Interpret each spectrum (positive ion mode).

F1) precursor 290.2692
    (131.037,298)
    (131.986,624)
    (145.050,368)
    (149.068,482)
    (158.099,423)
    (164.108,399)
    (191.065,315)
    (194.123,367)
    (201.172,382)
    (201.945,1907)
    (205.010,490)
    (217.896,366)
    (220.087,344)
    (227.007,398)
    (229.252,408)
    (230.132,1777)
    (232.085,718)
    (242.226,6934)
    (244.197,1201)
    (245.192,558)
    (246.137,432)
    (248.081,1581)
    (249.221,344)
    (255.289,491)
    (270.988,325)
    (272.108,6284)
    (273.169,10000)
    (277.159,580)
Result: Best ion formula, uncertain: C16H36NO3+. This scan alone may not settle the call. Some main peaks are unassigned, so the spectrum may be mixed. Retention 124 s.

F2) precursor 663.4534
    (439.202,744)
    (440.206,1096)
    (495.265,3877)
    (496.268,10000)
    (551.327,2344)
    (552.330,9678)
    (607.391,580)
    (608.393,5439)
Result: Composition C42H64O4P+; not identified further. Some main peaks are unassigned, so the spectrum may be mixed. Retention 126 s.

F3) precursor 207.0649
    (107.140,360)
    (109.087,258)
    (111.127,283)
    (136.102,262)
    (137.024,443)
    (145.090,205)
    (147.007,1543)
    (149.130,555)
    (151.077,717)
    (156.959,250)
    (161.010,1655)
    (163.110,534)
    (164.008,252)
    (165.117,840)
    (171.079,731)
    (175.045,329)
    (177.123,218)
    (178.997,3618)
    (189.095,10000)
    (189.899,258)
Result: Composition C11H11O4+; not identified further. This scan alone may not settle the call. Some main peaks are unassigned, so the spectrum may be mixed. Retention 133 s.

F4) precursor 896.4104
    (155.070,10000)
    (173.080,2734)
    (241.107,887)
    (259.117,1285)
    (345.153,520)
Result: Likely CC(O)CC(=O)OC(C)CC(=O)OC(C)CC(=O)OC(C)CC(=O)OC(C)CC(=O)OC(C)CC(=O)OC(C)CC(=O)OC(C)CC(=O)OC(C)CC(=O)OC(C)CC(=O)O (C40H62O21, [M+NH4]+). Likely class: Carboxylic acids and derivatives. Retention 137 s.
Ranked candidates for C40H62O21 [M+NH4]+: CC(O)CC(=O)OC(C)CC(=O)OC(C)CC(=O)OC(C)CC(=O)OC(C)CC(=O)OC(C)CC(=O)OC(C)CC(=O)OC(C)CC(=O)OC(C)CC(=O)OC(C)CC(=O)O 0.72; something else 0.28
Assigned peaks: 155.070: C8H11O3+; 173.080: C8H13O4+; 241.107: C12H17O5+; 259.117: C12H19O6+; 345.153: C16H25O8+

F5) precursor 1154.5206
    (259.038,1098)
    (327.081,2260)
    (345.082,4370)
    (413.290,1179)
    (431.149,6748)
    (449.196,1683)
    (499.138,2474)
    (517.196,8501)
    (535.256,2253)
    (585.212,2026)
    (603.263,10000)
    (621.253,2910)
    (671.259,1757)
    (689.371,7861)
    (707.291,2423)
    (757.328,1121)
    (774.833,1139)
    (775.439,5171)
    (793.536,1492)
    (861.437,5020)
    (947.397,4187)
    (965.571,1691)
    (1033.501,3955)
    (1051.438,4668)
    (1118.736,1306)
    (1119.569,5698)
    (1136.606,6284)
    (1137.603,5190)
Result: Best ion formula, uncertain: C52H84NO27+. Likely class: Carboxylic acids and derivatives. This scan alone may not settle the call. Retention 138 s.
Assigned peaks: 345.082: C14H17O10+; 413.290: C23H41O6+; 431.149: C26H23O6+; 449.196: C27H29O6+; 499.138: C29H23O8+; 671.259: C24H47O21+; 689.371: C34H57O14+; 707.291: C35H47O15+; 1033.501: C46H81O25+; 1051.438: C51H71O23+

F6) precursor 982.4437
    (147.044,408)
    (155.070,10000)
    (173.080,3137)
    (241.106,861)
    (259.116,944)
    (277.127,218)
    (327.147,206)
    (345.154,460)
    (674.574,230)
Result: Ion C44H72NO23+, likely [M+NH4]+ of C44H68O23; structure open. Retention 139 s.
Ranked candidates for C44H68O23 [M+NH4]+: CC(O)CC(=O)OC(C)CC(=O)OC(C)CC(=O)OC(C)CC(=O)OC(C)CC(=O)OC(C)CC(=O)OC(C)CC(=O)OC(C)CC(=O)OC(C)CC(=O)OC(C)CC(=O)OC(C)CC(=O)O (in silico) 0.20; something else 0.80
Assigned peaks: 147.044: C9H7O2+; 155.070: C8H11O3+; 173.080: C8H13O4+; 241.106: C12H17O5+; 259.116: C12H19O6+; 345.154: C16H25O8+

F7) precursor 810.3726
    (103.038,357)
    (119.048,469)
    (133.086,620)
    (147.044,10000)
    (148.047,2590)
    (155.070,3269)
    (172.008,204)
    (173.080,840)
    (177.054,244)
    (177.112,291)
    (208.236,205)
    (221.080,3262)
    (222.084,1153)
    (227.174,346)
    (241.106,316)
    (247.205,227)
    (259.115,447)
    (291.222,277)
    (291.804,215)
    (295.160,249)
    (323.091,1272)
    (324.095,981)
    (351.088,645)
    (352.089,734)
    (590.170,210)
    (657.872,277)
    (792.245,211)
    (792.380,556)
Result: Likely CC(O)CC(=O)OC(C)CC(=O)OC(C)CC(=O)OC(C)CC(=O)OC(C)CC(=O)OC(C)CC(=O)OC(C)CC(=O)OC(C)CC(=O)OC(C)CC(=O)O (C36H56O19, [M+NH4]+). Likely class: Carboxylic acids and derivatives. This scan alone may not settle the call. Retention 139 s.
Ranked candidates for C36H56O19 [M+NH4]+: CC(O)CC(=O)OC(C)CC(=O)OC(C)CC(=O)OC(C)CC(=O)OC(C)CC(=O)OC(C)CC(=O)OC(C)CC(=O)OC(C)CC(=O)OC(C)CC(=O)O 0.71; something else 0.29
Assigned peaks: 119.048: C8H7O+; 133.086: C6H13O3+ (piece *C(C)OC(=O)CC(C)O); 147.044: C9H7O2+; 155.070: C8H11O3+; 173.080: C8H13O4+; 221.080: C12H13O4+; 323.091: C19H15O5+

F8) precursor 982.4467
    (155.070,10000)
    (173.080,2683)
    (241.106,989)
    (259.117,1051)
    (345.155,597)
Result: Ion C44H72NO23+, likely [M+NH4]+ of C44H68O23; structure open. Retention 147 s.
Ranked candidates for C44H68O23 [M+NH4]+: CC(O)CC(=O)OC(C)CC(=O)OC(C)CC(=O)OC(C)CC(=O)OC(C)CC(=O)OC(C)CC(=O)OC(C)CC(=O)OC(C)CC(=O)OC(C)CC(=O)OC(C)CC(=O)OC(C)CC(=O)O (in silico) 0.20; something else 0.80
Assigned peaks: 155.070: C8H11O3+; 173.080: C8H13O4+; 241.106: C12H17O5+; 259.117: C12H19O6+; 345.155: C16H25O8+

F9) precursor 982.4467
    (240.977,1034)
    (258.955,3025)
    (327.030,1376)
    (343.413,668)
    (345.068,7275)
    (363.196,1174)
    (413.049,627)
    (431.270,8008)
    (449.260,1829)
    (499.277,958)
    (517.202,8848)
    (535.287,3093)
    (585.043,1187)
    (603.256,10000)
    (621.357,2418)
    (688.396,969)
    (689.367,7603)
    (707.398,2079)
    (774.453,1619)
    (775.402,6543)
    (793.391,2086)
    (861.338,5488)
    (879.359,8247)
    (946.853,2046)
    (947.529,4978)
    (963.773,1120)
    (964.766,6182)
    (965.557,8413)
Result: Best ion formula, uncertain: C44H72NO23+. This scan alone may not settle the call. Retention 147 s.

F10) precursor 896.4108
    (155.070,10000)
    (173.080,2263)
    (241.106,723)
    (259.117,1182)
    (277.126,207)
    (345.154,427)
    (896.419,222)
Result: Likely CC(O)CC(=O)OC(C)CC(=O)OC(C)CC(=O)OC(C)CC(=O)OC(C)CC(=O)OC(C)CC(=O)OC(C)CC(=O)OC(C)CC(=O)OC(C)CC(=O)OC(C)CC(=O)O (C40H62O21, [M+NH4]+). Likely class: Carboxylic acids and derivatives. Retention 147 s.
Ranked candidates for C40H62O21 [M+NH4]+: CC(O)CC(=O)OC(C)CC(=O)OC(C)CC(=O)OC(C)CC(=O)OC(C)CC(=O)OC(C)CC(=O)OC(C)CC(=O)OC(C)CC(=O)OC(C)CC(=O)OC(C)CC(=O)O 0.72; something else 0.28
Assigned peaks: 155.070: C8H11O3+; 173.080: C8H13O4+; 241.106: C12H17O5+; 259.117: C12H19O6+; 345.154: C16H25O8+; 896.419: C40H66NO21+ precursor

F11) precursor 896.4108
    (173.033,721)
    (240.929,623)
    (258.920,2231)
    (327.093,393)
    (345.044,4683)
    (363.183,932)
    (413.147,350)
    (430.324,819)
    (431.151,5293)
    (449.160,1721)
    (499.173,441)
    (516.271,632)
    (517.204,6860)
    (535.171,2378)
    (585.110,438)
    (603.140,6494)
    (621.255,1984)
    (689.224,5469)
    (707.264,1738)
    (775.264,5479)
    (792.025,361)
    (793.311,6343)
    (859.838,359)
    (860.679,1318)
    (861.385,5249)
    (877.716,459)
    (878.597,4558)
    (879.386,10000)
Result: Best ion formula, uncertain: C40H66NO21+. Likely class: Carboxylic acids and derivatives. This scan alone may not settle the call. Retention 147 s.
Assigned peaks: 345.044: C13H13O11+; 431.151: C19H27O11+; 603.140: C21H31O20+; 621.255: C24H45O18+; 707.264: C30H45NO18+•; 793.311: C35H53O20+; 879.386: C40H63O21+

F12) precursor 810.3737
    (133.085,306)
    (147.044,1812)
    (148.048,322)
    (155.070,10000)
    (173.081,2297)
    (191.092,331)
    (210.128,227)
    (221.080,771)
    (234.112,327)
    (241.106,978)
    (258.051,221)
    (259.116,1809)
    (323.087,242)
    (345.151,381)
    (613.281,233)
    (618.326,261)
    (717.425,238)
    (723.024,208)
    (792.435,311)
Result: [M+NH4]+ of C36H56O19; best candidate, uncertain: CC(O)CC(=O)OC(C)CC(=O)OC(C)CC(=O)OC(C)CC(=O)OC(C)CC(=O)OC(C)CC(=O)OC(C)CC(=O)OC(C)CC(=O)OC(C)CC(=O)O. Retention 147 s.
Ranked candidates for C36H56O19 [M+NH4]+: CC(O)CC(=O)OC(C)CC(=O)OC(C)CC(=O)OC(C)CC(=O)OC(C)CC(=O)OC(C)CC(=O)OC(C)CC(=O)OC(C)CC(=O)OC(C)CC(=O)O 0.67; something else 0.33
Assigned peaks: 147.044: C9H7O2+; 155.070: C8H11O3+; 173.081: C8H13O4+; 221.080: C12H13O4+; 241.106: C12H17O5+; 259.116: C12H19O6+

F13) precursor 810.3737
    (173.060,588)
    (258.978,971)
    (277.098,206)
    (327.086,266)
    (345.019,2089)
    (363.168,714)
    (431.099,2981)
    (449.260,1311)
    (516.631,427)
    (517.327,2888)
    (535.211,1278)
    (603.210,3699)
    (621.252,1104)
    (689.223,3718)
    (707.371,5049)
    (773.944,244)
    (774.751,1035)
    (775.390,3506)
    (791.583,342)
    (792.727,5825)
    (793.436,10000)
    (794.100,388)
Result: Best ion formula, uncertain: C36H60NO19+. This scan alone may not settle the call. Some main peaks are unassigned, so the spectrum may be mixed. Retention 148 s.

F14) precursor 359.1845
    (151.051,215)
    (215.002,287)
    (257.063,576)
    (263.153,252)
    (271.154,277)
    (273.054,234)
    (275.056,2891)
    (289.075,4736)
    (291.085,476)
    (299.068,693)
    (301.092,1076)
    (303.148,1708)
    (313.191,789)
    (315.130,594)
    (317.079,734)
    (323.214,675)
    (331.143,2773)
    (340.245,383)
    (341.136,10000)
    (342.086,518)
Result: Composition C21H27O5+; not identified further. This scan alone may not settle the call. Some main peaks are unassigned, so the spectrum may be mixed. Retention 149 s.

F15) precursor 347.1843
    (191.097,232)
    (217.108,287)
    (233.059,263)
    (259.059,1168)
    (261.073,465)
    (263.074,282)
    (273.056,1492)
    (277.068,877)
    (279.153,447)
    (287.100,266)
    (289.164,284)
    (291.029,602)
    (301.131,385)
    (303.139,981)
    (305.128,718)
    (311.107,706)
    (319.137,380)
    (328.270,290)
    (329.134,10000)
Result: Composition C20H27O5+; not identified further. This scan alone may not settle the call. Some main peaks are unassigned, so the spectrum may be mixed. Retention 149 s.

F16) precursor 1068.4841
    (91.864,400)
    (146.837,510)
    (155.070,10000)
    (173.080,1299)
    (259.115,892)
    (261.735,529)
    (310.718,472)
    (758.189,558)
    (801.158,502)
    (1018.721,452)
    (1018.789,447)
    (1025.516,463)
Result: Ion C48H78NO25+, likely [M+NH4]+ of C48H74O25; structure open. Another ion of the same compound would help confirm this. Retention 150 s.
Assigned peaks: 155.070: C8H11O3+; 173.080: C8H13O4+

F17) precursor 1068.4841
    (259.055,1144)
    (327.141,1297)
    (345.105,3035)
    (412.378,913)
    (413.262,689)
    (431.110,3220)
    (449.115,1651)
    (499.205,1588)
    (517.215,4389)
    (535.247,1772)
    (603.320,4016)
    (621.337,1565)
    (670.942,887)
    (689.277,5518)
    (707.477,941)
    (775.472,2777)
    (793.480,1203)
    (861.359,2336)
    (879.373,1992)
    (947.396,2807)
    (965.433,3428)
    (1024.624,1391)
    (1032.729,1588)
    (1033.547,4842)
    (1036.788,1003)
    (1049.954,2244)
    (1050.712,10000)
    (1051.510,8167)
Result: Best ion formula, uncertain: C48H78NO25+. This scan alone may not settle the call. Retention 151 s.

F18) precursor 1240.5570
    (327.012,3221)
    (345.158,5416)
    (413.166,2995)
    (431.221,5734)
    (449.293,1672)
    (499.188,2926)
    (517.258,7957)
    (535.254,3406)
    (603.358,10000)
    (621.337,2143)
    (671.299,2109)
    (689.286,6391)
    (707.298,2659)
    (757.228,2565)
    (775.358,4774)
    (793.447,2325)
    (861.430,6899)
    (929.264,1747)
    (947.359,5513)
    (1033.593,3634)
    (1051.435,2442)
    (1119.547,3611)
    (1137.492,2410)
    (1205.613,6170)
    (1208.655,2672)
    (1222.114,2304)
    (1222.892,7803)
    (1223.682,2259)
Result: Composition C56H90NO29+; not identified further. This scan alone may not settle the call. Retention 151 s.

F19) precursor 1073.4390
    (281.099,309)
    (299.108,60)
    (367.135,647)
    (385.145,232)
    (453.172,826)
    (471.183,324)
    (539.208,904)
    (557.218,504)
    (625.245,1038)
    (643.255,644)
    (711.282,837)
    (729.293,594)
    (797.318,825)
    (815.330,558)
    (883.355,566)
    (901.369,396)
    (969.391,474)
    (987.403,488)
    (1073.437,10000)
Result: Ion C48H74NaO25+, likely [M+Na]+ of C48H74O25; structure open. Retention 153 s.
Ranked candidates for C48H74O25 [M+Na]+: CC(O)CC(=O)OC(C)CC(=O)OC(C)CC(=O)OC(C)CC(=O)OC(C)CC(=O)OC(C)CC(=O)OC(C)CC(=O)OC(C)CC(=O)OC(C)CC(=O)OC(C)CC(=O)OC(C)CC(=O)OC(C)CC(=O)O (in silico) 0.15; something else 0.85
Assigned peaks: 281.099: C12H18NaO6+; 299.108: C12H20NaO7+; 367.135: C16H24NaO8+; 385.145: C16H26NaO9+; 1073.437: C48H74NaO25+ precursor

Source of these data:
Source given for the study: soil microbial community
Instrument: LTQ Orbitrap Velos Pro
Material: arid grassland soil
Time: 0 min after wet-up
Treatment: dry soil, no rewetting
Method: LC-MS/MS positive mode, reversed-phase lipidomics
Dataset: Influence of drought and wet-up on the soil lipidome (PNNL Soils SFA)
